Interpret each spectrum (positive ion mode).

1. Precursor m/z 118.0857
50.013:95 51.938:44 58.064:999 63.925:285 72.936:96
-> Tentative composition C5H12NO2+. Class: Carboxylic acids and derivatives. Estimated probability 0.87. tR 0.1 min.
Fragment ions: 58.064 C3H8N+

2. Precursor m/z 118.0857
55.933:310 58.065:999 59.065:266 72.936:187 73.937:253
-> The ion is C5H12NO2+. Much of the strong signal is not assigned to this ion. tR 0.2 min.

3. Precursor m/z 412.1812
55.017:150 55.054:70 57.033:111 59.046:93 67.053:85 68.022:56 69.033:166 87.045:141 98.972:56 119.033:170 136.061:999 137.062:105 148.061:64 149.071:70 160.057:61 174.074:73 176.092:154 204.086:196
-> By mass alone: 87.045 C4H7O2+, 57.033 C3H5O+, 55.054 C4H7+, 55.017 C3H3O+. tR 0.4 min.

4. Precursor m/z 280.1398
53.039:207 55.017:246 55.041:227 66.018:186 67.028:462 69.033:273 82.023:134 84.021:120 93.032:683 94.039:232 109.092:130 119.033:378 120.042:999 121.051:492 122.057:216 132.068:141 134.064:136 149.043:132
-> By mass alone: 67.028 C3H3N2+, 55.017 C3H3O+, 53.039 C4H5+. Ranked ion formulas (unconfirmed): C12H18N5O3+ 0.41. tR 0.4 min.

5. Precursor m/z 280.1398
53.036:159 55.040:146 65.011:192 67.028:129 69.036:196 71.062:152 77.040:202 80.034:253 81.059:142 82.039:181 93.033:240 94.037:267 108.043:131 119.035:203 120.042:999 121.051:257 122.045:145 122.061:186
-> By mass alone: 71.062 C3H7N2+, 67.028 C3H3N2+. Ranked ion formulas (unconfirmed): C12H18N5O3+ 0.27. tR 0.4 min.

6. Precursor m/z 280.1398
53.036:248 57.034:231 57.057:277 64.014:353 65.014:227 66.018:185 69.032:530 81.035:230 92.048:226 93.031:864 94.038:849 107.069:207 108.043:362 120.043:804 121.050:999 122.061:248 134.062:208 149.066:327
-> By mass alone: 107.069 C4H11O3+, 81.035 C5H5O+, 57.034 C3H5O+. tR 0.4 min.

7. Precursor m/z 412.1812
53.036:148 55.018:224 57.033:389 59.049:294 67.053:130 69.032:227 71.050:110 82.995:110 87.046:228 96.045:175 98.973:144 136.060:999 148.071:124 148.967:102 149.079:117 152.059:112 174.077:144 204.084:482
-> By mass alone: 96.045 C5H6NO+, 59.049 C3H7O+, 57.033 C3H5O+, 55.018 C3H3O+. tR 0.4 min.

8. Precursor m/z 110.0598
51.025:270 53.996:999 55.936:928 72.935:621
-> Tentative composition C6H8NO+. Much of the strong signal is not assigned to this ion. tR 0.4 min.

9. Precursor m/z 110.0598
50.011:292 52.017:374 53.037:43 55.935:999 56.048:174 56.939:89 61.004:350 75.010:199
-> The ion is C6H8NO+. This scan alone may not settle the call. Much of the strong signal is not assigned to this ion. tR 0.4 min.

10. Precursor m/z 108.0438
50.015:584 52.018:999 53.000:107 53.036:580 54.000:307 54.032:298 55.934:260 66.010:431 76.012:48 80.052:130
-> C6H6NO+; most likely C6H5NO as [M+H]+. No structure assigned. This scan alone may not settle the call. Estimated probability 0.92. tR 0.4 min.
Fragment ions: 52.018 C3H2N+
Chance of each structure for C6H5NO [M+H]+: 5-methylidenepyridin-2-one, C=C1C=CC(=O)N=C1, p=8%; 3-methylidenepyridin-2-one, C=C1C=CC=NC1=O, p=4%; 1,4-benzoquinone imine, N=C1C=CC(=O)C=C1, p=3%; not listed, p=85%

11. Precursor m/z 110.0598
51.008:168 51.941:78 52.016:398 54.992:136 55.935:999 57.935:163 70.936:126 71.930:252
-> Tentative composition C6H8NO+. Much of the strong signal is not assigned to this ion. tR 0.4 min.

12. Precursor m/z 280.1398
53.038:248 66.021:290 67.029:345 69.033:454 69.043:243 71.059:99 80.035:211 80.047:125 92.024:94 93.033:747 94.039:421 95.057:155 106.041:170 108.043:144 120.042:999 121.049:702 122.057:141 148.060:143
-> Tentative composition C12H18N5O3+. Estimated probability 0.51. tR 0.5 min.
Fragment ions: 53.038 C4H5+; 67.029 C3H3N2+; 69.033 C4H5O+; 69.043 C3H5N2+; 71.059 C3H7N2+; 80.035 CH6NO3+; 92.024 C4H2N3+; 93.033 C6H5O+; 94.039 C4H4N3+; 108.043 C6H6NO+; 121.049 C5H5N4+; 148.060 C6H6N5+

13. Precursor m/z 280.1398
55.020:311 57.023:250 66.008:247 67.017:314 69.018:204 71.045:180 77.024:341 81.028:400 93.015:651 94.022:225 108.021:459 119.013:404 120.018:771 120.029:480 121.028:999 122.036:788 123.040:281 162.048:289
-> No confident match or formula. tR 0.5 min.

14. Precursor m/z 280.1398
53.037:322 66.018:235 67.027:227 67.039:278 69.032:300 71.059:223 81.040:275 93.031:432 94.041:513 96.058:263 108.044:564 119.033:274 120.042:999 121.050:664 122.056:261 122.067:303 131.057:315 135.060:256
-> By mass alone: 71.059 C3H7N2+. Ranked ion formulas (unconfirmed): C12H18N5O3+ 0.23. tR 0.5 min.

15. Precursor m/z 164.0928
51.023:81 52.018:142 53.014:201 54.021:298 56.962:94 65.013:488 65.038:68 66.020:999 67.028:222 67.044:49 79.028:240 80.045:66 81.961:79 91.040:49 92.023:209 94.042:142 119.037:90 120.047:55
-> [M+H]+ of C7H9N5, probably 6-dimethylaminopurine, CN(C)c1ncnc2nc[nH]c12. Estimated probability 0.85. tR 0.5 min.
Fragment ions: 51.023 C4H3+; 52.018 C3H2N+; 53.014 C2HN2+; 65.013 C3HN2+; 67.028 C3H3N2+; 79.028 C4H3N2+; 92.023 C4H2N3+
Chance of each structure for C7H9N5 [M+H]+: 6-dimethylaminopurine, CN(C)c1ncnc2nc[nH]c12, p=85%; not listed, p=15%

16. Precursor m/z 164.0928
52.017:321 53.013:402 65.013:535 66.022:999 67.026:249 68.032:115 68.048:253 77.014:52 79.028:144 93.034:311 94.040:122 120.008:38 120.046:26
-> [M+H]+ of C7H9N5, probably 6-dimethylaminopurine, CN(C)c1ncnc2nc[nH]c12. Estimated probability 0.86. tR 0.5 min.
Fragment ions: 52.017 C3H2N+; 53.013 C2HN2+; 65.013 C3HN2+; 68.048 C4H6N+; 77.014 C4HN2+; 79.028 C4H3N2+
Chance of each structure for C7H9N5 [M+H]+: 6-dimethylaminopurine, CN(C)c1ncnc2nc[nH]c12, p=86%; not listed, p=14%

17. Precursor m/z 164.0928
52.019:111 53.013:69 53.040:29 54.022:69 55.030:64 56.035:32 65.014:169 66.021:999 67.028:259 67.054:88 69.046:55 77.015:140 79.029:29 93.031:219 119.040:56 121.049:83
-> [M+H]+ of C7H9N5, probably 6-dimethylaminopurine, CN(C)c1ncnc2nc[nH]c12. Estimated probability 0.85. tR 0.5 min.
Fragment ions: 52.019 C3H2N+; 53.013 C2HN2+; 55.030 C2H3N2+; 65.014 C3HN2+; 67.028 C3H3N2+; 69.046 C3H5N2+; 121.049 C5H5N4+
Chance of each structure for C7H9N5 [M+H]+: 6-dimethylaminopurine, CN(C)c1ncnc2nc[nH]c12, p=85%; not listed, p=15%

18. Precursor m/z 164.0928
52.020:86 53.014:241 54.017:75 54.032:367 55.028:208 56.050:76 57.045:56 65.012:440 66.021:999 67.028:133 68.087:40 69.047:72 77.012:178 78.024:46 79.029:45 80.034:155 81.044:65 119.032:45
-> [M+H]+ of C7H9N5; best candidate, uncertain: 6-dimethylaminopurine, CN(C)c1ncnc2nc[nH]c12. Estimated probability 0.55. tR 0.5 min.
Fragment ions: 53.014 C2HN2+; 54.032 C3H4N+; 55.028 C2H3N2+; 56.050 C3H6N+; 57.045 C2H5N2+; 65.012 C3HN2+; 67.028 C3H3N2+; 77.012 C4HN2+; 79.029 C4H3N2+; 81.044 C4H5N2+
Chance of each structure for C7H9N5 [M+H]+: 6-dimethylaminopurine, CN(C)c1ncnc2nc[nH]c12, p=55%; not listed, p=45%

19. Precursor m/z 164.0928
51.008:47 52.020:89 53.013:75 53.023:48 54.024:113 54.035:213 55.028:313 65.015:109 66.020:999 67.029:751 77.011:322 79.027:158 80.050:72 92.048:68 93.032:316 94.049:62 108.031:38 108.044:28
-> [M+H]+ of C7H9N5, probably 6-dimethylaminopurine, CN(C)c1ncnc2nc[nH]c12. Class: Imidazopyrimidines. Estimated probability 0.70. tR 0.5 min.
Fragment ions: 53.013 C2HN2+; 54.035 C3H4N+; 55.028 C2H3N2+; 65.015 C3HN2+; 67.029 C3H3N2+; 79.027 C4H3N2+; 80.050 C5H6N+
Chance of each structure for C7H9N5 [M+H]+: 6-dimethylaminopurine, CN(C)c1ncnc2nc[nH]c12, p=70%; not listed, p=30%

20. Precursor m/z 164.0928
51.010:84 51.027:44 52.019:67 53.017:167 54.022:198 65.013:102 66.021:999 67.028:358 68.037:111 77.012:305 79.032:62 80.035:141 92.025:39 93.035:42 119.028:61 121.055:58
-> [M+H]+ of C7H9N5, probably 6-dimethylaminopurine, CN(C)c1ncnc2nc[nH]c12. Estimated probability 0.86. tR 0.6 min.
Fragment ions: 52.019 C3H2N+; 65.013 C3HN2+; 67.028 C3H3N2+; 77.012 C4HN2+
Chance of each structure for C7H9N5 [M+H]+: 6-dimethylaminopurine, CN(C)c1ncnc2nc[nH]c12, p=86%; not listed, p=14%

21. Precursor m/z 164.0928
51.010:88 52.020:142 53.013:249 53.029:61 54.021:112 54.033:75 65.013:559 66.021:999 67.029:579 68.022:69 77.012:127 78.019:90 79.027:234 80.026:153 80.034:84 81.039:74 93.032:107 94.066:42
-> [M+H]+ of C7H9N5, probably 6-dimethylaminopurine, CN(C)c1ncnc2nc[nH]c12. Estimated probability 0.86. tR 0.6 min.
Fragment ions: 53.013 C2HN2+; 54.033 C3H4N+; 65.013 C3HN2+; 67.029 C3H3N2+; 77.012 C4HN2+; 80.026 C3H2N3+
Chance of each structure for C7H9N5 [M+H]+: 6-dimethylaminopurine, CN(C)c1ncnc2nc[nH]c12, p=86%; not listed, p=14%

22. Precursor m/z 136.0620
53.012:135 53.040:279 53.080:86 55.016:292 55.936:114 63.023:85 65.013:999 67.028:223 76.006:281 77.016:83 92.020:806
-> The ion is C5H6N5+. This scan alone may not settle the call. Estimated probability 0.98. tR 0.6 min.
Fragment ions: 53.012 C2HN2+; 65.013 C3HN2+; 67.028 C3H3N2+

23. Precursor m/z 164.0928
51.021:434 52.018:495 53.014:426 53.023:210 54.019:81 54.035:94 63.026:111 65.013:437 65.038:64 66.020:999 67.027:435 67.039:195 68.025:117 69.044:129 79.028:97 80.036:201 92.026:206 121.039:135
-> [M+H]+ of C7H9N5; best candidate, uncertain: 6-dimethylaminopurine, CN(C)c1ncnc2nc[nH]c12. Estimated probability 0.54. tR 0.6 min.
Fragment ions: 52.018 C3H2N+; 53.014 C2HN2+; 54.035 C3H4N+; 65.013 C3HN2+; 69.044 C3H5N2+; 79.028 C4H3N2+; 92.026 C4H2N3+
Chance of each structure for C7H9N5 [M+H]+: 6-dimethylaminopurine, CN(C)c1ncnc2nc[nH]c12, p=54%; not listed, p=46%

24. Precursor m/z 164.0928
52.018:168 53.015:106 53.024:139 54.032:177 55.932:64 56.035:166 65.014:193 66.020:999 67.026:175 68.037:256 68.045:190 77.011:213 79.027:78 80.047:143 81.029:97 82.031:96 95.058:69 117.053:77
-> [M+H]+ of C7H9N5; best candidate, uncertain: 6-dimethylaminopurine, CN(C)c1ncnc2nc[nH]c12. Estimated probability 0.54. tR 0.6 min.
Fragment ions: 52.018 C3H2N+; 53.015 C2HN2+; 65.014 C3HN2+; 79.027 C4H3N2+
Chance of each structure for C7H9N5 [M+H]+: 6-dimethylaminopurine, CN(C)c1ncnc2nc[nH]c12, p=54%; not listed, p=46%

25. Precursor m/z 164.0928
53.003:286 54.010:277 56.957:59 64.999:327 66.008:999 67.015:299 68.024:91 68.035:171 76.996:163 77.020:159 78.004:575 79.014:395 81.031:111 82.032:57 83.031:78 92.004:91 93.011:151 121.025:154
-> C7H10N5+; most likely C7H9N5 as [M+H]+. No structure assigned. Much of the strong signal is not assigned to this ion. tR 0.6 min.

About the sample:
Source: Antarctic bacteria
Instrument: Agilent QTOF
Preparation in this study: In situ ethyl acetate extraction of 7-day cultures at 15 °C, dried, resuspended in methanol; 1 µL on Zorbax C8 RRHD column, water/acetonitrile gradient, Agilent QTOF MS/MS at 20 eV.
Medium: M2
Project: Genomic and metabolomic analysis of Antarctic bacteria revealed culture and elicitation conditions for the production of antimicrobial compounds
Keywords: Metabolome, Antarctic, Bacteria
Accession: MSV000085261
